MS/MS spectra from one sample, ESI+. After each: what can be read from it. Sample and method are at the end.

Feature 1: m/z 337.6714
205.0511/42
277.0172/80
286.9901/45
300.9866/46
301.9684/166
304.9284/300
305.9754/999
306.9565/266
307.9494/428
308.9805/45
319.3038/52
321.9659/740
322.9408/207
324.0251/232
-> Reads as inorganic or metal-containing ion. Observed at 412 s.

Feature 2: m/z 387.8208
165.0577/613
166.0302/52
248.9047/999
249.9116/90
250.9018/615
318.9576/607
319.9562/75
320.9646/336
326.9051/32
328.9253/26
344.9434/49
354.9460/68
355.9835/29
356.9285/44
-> Reads as inorganic or metal-containing ion. Observed at 533 s.

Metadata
Organism or sample type: Fungi
Mass spectrometer: amaZon X
Preparation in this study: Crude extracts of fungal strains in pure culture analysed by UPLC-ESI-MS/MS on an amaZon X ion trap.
Method: UPLC-ESI-MS/MS, amaZon X
Setting: root endosphere isolate
Material: crude extract of pure fungal culture
Data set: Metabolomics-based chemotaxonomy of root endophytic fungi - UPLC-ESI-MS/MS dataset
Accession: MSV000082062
